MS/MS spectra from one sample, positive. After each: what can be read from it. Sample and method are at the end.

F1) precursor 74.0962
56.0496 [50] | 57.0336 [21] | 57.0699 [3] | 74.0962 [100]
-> Tentative composition C4H12N+. Retention 14 s.

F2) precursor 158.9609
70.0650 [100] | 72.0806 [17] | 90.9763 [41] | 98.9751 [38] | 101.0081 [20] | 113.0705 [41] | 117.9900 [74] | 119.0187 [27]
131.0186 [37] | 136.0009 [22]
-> Likely iron adduct ion: FeC3H5NO3+. This scan alone may not settle the call. Estimated probability 0.95. Retention 14 s.

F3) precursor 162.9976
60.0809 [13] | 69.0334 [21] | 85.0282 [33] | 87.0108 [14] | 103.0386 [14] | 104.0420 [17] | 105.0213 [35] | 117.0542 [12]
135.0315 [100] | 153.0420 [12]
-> Reads as inorganic or metal-containing ion. This scan alone may not settle the call. Estimated probability 0.78. Retention 15 s.

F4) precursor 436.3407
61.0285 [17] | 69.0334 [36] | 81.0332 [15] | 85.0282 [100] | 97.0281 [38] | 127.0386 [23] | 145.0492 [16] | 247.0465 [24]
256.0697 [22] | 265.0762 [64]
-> Fragments with one fitting formula: 145.0492 C6H9O4+, 127.0386 C6H7O3+, 97.0281 C5H5O2+, 85.0282 C4H5O2+, 81.0332 C5H5O+, 69.0334 C4H5O+, 61.0285 C2H5O2+. Retention 15 s.

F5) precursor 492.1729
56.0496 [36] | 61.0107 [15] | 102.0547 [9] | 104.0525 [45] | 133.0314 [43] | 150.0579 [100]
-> Fragments with one fitting formula: 102.0547 C4H8NO2+, 56.0496 C3H6N+. Tentative formulas, best first: C17H34NO13S+, score 0.14. Retention 18 s.

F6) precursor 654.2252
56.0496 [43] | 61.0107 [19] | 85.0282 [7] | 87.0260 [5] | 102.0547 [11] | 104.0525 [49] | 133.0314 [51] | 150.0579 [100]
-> Fragments with one fitting formula: 102.0547 C4H8NO2+, 85.0282 C4H5O2+, 56.0496 C3H6N+. Tentative formulas, best first: C36H36N3O7S+, score 0.08. Retention 19 s.

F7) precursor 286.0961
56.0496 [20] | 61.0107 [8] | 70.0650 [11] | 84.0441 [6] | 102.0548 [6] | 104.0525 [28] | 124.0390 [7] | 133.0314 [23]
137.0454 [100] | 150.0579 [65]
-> Tentative formulas, best first: C10H16N5O3S+, score 0.75. The first would be C10H15N5O3S as [M+H]+. Assuming C10H16N5O3S+: fragment formulas: 150.0579 C5H12NO2S+, 137.0454 C5H5N4O+, 133.0314 C5H9O2S+, 124.0390 C6H6NO2+, 104.0525 C4H10NS+, 102.0548 C4H8NO2+, 84.0441 C4H6NO+, 70.0650 C4H8N+, 61.0107 C2H5S+, 56.0496 C3H6N+. Retention 21 s.

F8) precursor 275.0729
84.0443 [2] | 84.0806 [2] | 112.9995 [8] | 113.0205 [18] <C3H6NaO3+> | 121.0644 [7] <C8H9O+> | 122.0678 [7] | 138.0911 [2] | 139.0947 [2]
185.0415 [18] <C6H10NaO5+> | 275.0730 [100] <precursor>
-> C9H16NaO8+; most likely C9H16O8 as [M+Na]+. No structure assigned. Estimated probability 0.89. Retention 22 s.

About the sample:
Species: Mus musculus
Instrument: Q Exactive
Run details: health: uninfected; stomach position: right; time: 89 days; material: stomach tissue; method: C8 reverse phase, positive ESI, Q Exactive Plus, ddMS2
Project: Mice GIMap Stomach Positive
Accession: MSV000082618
